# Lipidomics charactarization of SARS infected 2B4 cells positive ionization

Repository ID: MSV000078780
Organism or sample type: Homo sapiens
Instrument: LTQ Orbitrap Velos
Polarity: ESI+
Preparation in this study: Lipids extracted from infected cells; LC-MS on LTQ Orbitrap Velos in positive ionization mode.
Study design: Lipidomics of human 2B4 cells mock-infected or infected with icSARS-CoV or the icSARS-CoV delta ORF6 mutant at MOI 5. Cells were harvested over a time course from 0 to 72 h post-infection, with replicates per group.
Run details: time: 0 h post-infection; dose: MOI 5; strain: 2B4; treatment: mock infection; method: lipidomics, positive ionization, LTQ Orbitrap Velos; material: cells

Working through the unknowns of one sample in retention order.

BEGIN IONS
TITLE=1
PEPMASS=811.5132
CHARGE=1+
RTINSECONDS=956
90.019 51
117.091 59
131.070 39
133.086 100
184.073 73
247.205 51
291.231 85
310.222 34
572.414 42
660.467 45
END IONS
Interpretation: Fragments with one fitting formula: 133.086 C6H13O3+, 131.070 C6H11O3+, 117.091 C6H13O2+. Possible markers: 133.086 (polyethylene glycol unit).

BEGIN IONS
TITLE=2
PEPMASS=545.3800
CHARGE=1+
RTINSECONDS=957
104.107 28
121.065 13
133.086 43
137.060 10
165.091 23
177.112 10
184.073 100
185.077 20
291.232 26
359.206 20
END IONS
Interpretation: Fragments with one fitting formula: 133.086 C6H13O3+, 121.065 C8H9O+, 104.107 C5H14NO+. Possible markers: 133.086 (polyethylene glycol unit), 104.107 (choline).

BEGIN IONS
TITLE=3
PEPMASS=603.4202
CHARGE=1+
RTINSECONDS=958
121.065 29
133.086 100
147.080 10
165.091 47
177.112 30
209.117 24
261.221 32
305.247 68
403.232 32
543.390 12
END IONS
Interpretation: Fragments with one fitting formula: 133.086 C6H13O3+, 121.065 C8H9O+. Possible markers: 133.086 (polyethylene glycol unit).

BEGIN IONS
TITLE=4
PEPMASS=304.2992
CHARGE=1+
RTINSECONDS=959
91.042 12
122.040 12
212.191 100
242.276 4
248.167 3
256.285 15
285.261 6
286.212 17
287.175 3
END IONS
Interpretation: Ion formula C21H38N+; adduct and structure open. A better scan would help confirm this. Much of the strong signal is not assigned to this ion.

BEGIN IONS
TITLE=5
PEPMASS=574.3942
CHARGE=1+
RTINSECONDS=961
121.065 40 C8H9O+
133.086 79 C6H13O3+
147.080 16 C10H11O+
165.091 57 C10H13O2+
177.112 17 C8H17O4+
209.117 24 C12H17O3+
247.205 60 C17H27O+
291.231 100 C19H31O2+
403.232 20 C20H35O8+ (C10H21NO lost)
463.221 17
END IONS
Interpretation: Tentatively CCCCCCCCCc1ccc(OCCOCCOCCOCCOCCOCCOCCC(=O)O)cc1 (C30H52O9, [M+NH4]+).
Possible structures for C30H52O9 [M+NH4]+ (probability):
  CCCCCCCCCc1ccc(OCCOCCOCCOCCOCCOCCOCCC(=O)O)cc1 (56%)
  CCCCCCCCCc1ccc(OCCOCCOCCOCCOCCOCCOCC(=O)OC)cc1 (4%)
  none of these (40%)

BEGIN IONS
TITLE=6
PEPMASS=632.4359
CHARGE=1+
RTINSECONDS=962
219.045 5
291.185 14
335.210 11 C19H29NO4+•
403.193 19
489.265 5
529.377 100 C32H51NO5+•
559.271 7
597.368 4
614.438 5
615.406 22
END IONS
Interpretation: Best ion formula, uncertain: C33H62NO10+. A better scan would help confirm this.

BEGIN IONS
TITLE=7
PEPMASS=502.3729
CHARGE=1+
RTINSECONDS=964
121.065 54 C8H9O+
133.086 100
147.080 13 C10H11O+
165.091 72 C10H13O2+
177.112 20
209.117 26 C12H17O3+
247.205 38 C17H27O+
291.231 72
359.205 31 C18H31O7+ (C9H21N lost)
361.273 25
END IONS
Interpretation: Tentatively CCCCCCCCCc1ccc(OCCOCCOCCOCCOCCOCCO)cc1 or a related isomer (C27H48O7, [M+NH4]+). Likely class: Benzene and substituted derivatives.
Possible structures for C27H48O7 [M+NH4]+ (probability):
  CCCCCCCCCc1ccc(OCCOCCOCCOCCOCCOCCO)cc1 (37%)
  CCCCCCC(C)(C)c1ccc(OCCOCCOCCOCCOCCOCCO)cc1 (29%)
  CCC(C)CCC(CC)c1ccc(OCCOCCOCCOCCOCCOCCO)cc1 (4%)
  none of these (30%)

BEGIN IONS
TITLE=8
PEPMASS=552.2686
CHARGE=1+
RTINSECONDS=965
103.039 27 C4H7O3+
119.085 6 C9H11+
120.966 100
157.049 9 C7H9O4+
164.008 64 C2H8NNaO4P+
176.992 9 C3H7NaO5P+
222.997 9 C4H9NaO7P+
389.267 9
411.250 58 C24H36NaO4+ (C2H8NO4P lost)
463.221 30 C23H37NaO6P+ (C3H7NO2 lost)
END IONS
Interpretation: Ion C26H44NNaO8P+, likely [M+Na]+ of C26H44NO8P; structure open. Likely class: Glycerophospholipids.
Possible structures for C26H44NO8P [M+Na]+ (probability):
  CCCCCC=CCC=CCC=CCC=CCCCC(=O)OC(COC=O)COP(=O)(O)OCCN (in silico) (14%)
  CCCCCC=CCC=CCC=CCC=CCCCC(=O)OCC(COP(=O)(O)OCCN)OC=O (in silico) (6%)
  none of these (80%)

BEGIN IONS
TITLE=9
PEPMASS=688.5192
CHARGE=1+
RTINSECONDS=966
97.101 4 C7H13+
99.117 2
111.117 5 C8H15+
113.132 3
117.091 16 C6H13O2+
131.070 4 C6H11O3+
133.086 100 C6H13O3+
175.097 3
177.112 26 C8H17O4+
257.247 4
END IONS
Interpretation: Tentatively CCCCCCCCCCCCOCCOCCOCCOCCOCCOCCOCCOCCOCCOCCOCCO or a related isomer (C34H70O12, [M+NH4]+). Likely class: Organooxygen compounds.
Possible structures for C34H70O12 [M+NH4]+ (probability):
  CCCCCCCCCCCCOCCOCCOCCOCCOCCOCCOCCOCCOCCOCCOCCO (69%)
  none of these (31%)

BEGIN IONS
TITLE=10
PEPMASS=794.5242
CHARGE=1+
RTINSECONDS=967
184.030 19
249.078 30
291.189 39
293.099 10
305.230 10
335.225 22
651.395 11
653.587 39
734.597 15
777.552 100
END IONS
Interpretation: Ion formula C40H76NO14+; adduct and structure open. A better scan would help confirm this. Much of the strong signal is not assigned to this ion.

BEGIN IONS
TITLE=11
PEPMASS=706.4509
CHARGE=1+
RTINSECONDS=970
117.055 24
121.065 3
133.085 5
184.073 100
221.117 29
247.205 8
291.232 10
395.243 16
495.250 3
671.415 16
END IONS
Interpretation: Formula candidates: C39H64NO10+ 0.62. If C39H64NO10+: fragments: 671.415 C39H59O9+, 395.243 C22H35O6+, 291.232 C19H31O2+, 247.205 C17H27O+, 221.117 C13H17O3+, 117.055 C5H9O3+. Neutral losses: H2O + NH3 to 671.415.

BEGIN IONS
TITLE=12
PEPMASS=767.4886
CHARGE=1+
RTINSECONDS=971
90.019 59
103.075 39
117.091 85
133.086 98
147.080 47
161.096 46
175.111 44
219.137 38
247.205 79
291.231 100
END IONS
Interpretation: Fragments with one fitting formula: 133.086 C6H13O3+, 117.091 C6H13O2+, 103.075 C5H11O2+. Possible markers: 133.086 (polyethylene glycol unit).

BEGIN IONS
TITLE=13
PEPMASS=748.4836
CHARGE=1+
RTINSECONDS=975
273.131 10
313.223 21
401.213 4
473.294 14 C21H45O11+
513.349 21
601.352 4
713.470 100 C38H67NO11+•
714.222 3
730.576 2
731.471 36
END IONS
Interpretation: Best ion formula, uncertain: C38H70NO13+. A better scan would help confirm this.

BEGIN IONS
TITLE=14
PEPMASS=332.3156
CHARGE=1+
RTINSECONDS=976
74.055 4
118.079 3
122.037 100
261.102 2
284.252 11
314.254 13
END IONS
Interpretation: Best ion formula, uncertain: C19H42NO3+. A better scan would help confirm this.

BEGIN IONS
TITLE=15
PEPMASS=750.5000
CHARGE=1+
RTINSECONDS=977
111.044 21 C6H7O2+
117.055 100 C5H9O3+
129.054 29 C6H9O3+
183.101 37 C10H15O3+
184.105 19
201.112 34 C10H17O4+
247.205 36 C17H27O+
291.231 44 C19H31O2+
313.237 24 C18H33O4+
314.240 29
END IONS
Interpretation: Tentatively CCCCCCCCCc1ccc(OCCOCCOCCOCCOCCOCCOCCOCCOCCOCCOCC(=O)OC)cc1 (C38H68O13, [M+NH4]+). A better scan would help confirm this.
Possible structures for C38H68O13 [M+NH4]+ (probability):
  CCCCCCCCCc1ccc(OCCOCCOCCOCCOCCOCCOCCOCCOCCOCCOCC(=O)OC)cc1 (60%)
  CCCCCCCCCc1ccc(OCCOCCOCCOCCOCCOCCOCCOCCOCCOCCOCCC(=O)O)cc1 (4%)
  none of these (36%)

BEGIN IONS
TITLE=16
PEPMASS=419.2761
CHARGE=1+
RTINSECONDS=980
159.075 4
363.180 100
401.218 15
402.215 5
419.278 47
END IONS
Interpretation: Ion formula C23H40NaO5+; adduct and structure open. This ion alone may not settle the call. Much of the strong signal is not assigned to this ion.

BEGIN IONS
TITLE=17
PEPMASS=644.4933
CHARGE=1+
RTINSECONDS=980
97.101 4
111.117 4
117.091 13 C6H13O2+
131.070 5 C6H11O3+
133.086 100 C6H13O3+
169.194 3
177.112 24 C8H17O4+
221.138 3
257.246 5 C16H33O2+
END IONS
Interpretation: Tentatively CCCCCCCCCCCCOCCOCCOCCOCCOCCOCCOCCOCCOCCOCCO or a related isomer (C32H66O11, [M+NH4]+). Likely class: Organooxygen compounds.
Possible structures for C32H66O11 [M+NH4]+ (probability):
  CCCCCCCCCCCCOCCOCCOCCOCCOCCOCCOCCOCCOCCOCCO (70%)
  none of these (30%)

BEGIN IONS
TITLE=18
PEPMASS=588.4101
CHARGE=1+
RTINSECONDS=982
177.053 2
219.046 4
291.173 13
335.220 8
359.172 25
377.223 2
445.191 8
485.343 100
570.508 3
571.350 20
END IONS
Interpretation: Best ion formula, uncertain: C31H58NO9+. A better scan would help confirm this.

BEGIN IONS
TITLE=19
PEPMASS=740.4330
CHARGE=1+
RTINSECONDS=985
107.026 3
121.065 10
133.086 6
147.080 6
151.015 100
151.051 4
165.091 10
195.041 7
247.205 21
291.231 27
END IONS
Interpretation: Formula candidates: C35H67NO13P+ 0.28; C40H63NNaO10+ 0.20. Fragments with one fitting formula: 133.086 C6H13O3+, 121.065 C8H9O+.

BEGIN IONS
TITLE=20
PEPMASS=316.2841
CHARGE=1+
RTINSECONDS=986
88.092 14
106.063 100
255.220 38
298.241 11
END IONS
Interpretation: Ion formula C18H38NO3+; adduct and structure open. Likely class: Fatty Acyls. A better scan would help confirm this.

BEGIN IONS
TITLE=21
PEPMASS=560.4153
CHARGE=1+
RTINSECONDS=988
103.039 65 C4H7O3+
121.065 42 C8H9O+
133.086 100
165.091 58 C10H13O2+
177.112 23
209.117 26 C12H17O3+
261.221 43 C18H29O+
291.231 16 C19H31O2+
305.247 69 C20H33O2+
403.232 15 C20H35O8+ (C10H23N lost)
END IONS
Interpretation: Best ion formula, uncertain: C30H58NO8+.
Possible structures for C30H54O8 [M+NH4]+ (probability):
  CCCCCCCCCCc1ccc(OCCOCCOCCOCCOCCOCCOCCO)cc1 (in silico) (7%)
  CCCCCCCC(C)(C)c1ccc(OCCOCCOCCOCCOCCOCCOCCO)cc1 (in silico) (3%)
  none of these (90%)

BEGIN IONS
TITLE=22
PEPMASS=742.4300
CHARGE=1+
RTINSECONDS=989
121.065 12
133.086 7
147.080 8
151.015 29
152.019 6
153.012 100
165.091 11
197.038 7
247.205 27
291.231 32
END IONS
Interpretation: Fragments with one fitting formula: 133.086 C6H13O3+, 121.065 C8H9O+.

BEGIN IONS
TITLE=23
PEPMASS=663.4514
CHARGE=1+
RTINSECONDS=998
117.055 4
439.203 16 C26H32O4P+
495.265 100 C30H40O4P+ (C12H24 lost)
551.328 54 C34H48O4P+ (C8H16 lost)
607.391 13 C38H56O4P+ (C4H8 lost)
663.458 5 C42H64O4P+ precursor
END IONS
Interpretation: [M+H]+ of C42H63O4P; probably Tris(2,4-di-tert-butylphenyl)phosphate, CC(C)(C)c1ccc(OP(=O)(Oc2ccc(C(C)(C)C)cc2C(C)(C)C)Oc2ccc(C(C)(C)C)cc2C(C)(C)C)c(C(C)(C)C)c1 or a near isomer. Likely class: Organic phosphoric acids and derivatives.
Possible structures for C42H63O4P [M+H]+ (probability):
  Tris(2,4-di-tert-butylphenyl)phosphate, CC(C)(C)c1ccc(OP(=O)(Oc2ccc(C(C)(C)C)cc2C(C)(C)C)Oc2ccc(C(C)(C)C)cc2C(C)(C)C)c(C(C)(C)C)c1 (40%)
  tris(3,5-ditert-butylphenyl) phosphate, CC(C)(C)c1cc(OP(=O)(Oc2cc(C(C)(C)C)cc(C(C)(C)C)c2)Oc2cc(C(C)(C)C)cc(C(C)(C)C)c2)cc(C(C)(C)C)c1 (4%)
  none of these (56%)

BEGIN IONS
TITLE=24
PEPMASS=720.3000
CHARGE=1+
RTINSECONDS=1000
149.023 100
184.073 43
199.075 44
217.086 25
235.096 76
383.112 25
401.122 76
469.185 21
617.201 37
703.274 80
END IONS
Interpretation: Formula candidates: C39H46NO12+ 0.75. The first would be C39H42O12 as [M+NH4]+. If C39H46NO12+: main product ions: 703.274 C39H43O12+, 617.201 C34H33O11+, 469.185 C26H29O8+, 401.122 C21H21O8+, 383.112 C21H19O7+, 235.096 C13H15O4+, 217.086 C13H13O3+, 199.075 C13H11O2+, 149.023 C8H5O3+. Neutral losses: NH3 to 703.274.

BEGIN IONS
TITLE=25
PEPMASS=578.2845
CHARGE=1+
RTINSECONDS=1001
95.085 3
120.966 82
145.997 5 C2H6NNaO3P+
164.008 90 C2H8NNaO4P+
176.992 4 C3H7NaO5P+
222.997 8 C4H9NaO7P+
415.283 57 C26H39O4+ (C2H7NNaO4P lost)
437.265 100 C26H38NaO4+ (C2H8NO4P lost)
489.237 44 C25H39NaO6P+ (C3H7NO2 lost)
535.242 32 C26H41NaO8P+ (C2H5N lost)
END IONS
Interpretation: Best ion formula, uncertain: C28H46NNaO8P+.

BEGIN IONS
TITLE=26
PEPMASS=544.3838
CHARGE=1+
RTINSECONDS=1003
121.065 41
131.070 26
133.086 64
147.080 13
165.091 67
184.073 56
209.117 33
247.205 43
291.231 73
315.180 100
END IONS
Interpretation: Formula candidates: C29H54NO8+ 0.77. If C29H54NO8+: fragments: 315.180 C16H27O6+, 291.231 C19H31O2+, 247.205 C17H27O+, 209.117 C12H17O3+, 165.091 C10H13O2+, 147.080 C10H11O+, 131.070 C6H11O3+, 121.065 C8H9O+.

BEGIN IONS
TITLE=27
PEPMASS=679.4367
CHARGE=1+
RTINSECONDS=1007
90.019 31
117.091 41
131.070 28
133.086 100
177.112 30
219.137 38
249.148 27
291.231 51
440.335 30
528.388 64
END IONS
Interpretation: Formula candidates: C33H63N2O12+ 0.11. Fragments with one fitting formula: 133.086 C6H13O3+, 131.070 C6H11O3+, 117.091 C6H13O2+. Possible markers: 133.086 (polyethylene glycol unit).

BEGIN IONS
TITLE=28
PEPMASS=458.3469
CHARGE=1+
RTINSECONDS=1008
121.065 65 C8H9O+
133.086 100
147.080 13 C10H11O+
165.091 87 C10H13O2+
177.111 13
199.132 22 C11H19O3+
209.117 32 C12H17O3+
247.205 26 C17H27O+
291.231 46
315.180 79 C16H27O6+ (C9H21N lost)
END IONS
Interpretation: Tentatively CCCCCCC(C)(C)c1ccc(OCCOCCOCCOCCOCCO)cc1 or a related isomer (C25H44O6, [M+NH4]+). Likely class: Benzene and substituted derivatives.
Possible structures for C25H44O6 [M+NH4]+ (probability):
  CCCCCCC(C)(C)c1ccc(OCCOCCOCCOCCOCCO)cc1 (32%)
  CCCCCCCCCc1ccc(OCCOCCOCCOCCOCCO)cc1 (11%)
  CCCCCC(C)(CC)c1ccc(OCCOCCOCCOCCOCCO)cc1 (4%)
  CCC(C)CCC(CC)c1ccc(OCCOCCOCCOCCOCCO)cc1 (4%)
  none of these (49%)

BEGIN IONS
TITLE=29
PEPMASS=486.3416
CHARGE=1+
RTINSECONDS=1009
315.159 46
343.159 4
415.322 27
416.334 15
441.320 100 C25H45O6+ (CH3NO lost)
469.253 11
END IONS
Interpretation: Ion C26H48NO7+, likely [M+NH4]+ of C26H44O7; structure open. A better scan would help confirm this.
Possible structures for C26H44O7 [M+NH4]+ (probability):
  CCCCCCCCCc1ccc(OCCOCCOCCOCCOCCC(=O)O)cc1 (39%)
  none of these (61%)

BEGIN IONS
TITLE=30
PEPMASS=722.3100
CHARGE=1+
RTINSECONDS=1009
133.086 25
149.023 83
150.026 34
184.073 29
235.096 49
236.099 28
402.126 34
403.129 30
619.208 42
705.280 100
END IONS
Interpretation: Formula candidates: C38H48N3O9S+ 0.14. Fragments with one fitting formula: 133.086 C6H13O3+. Possible markers: 133.086 (polyethylene glycol unit).
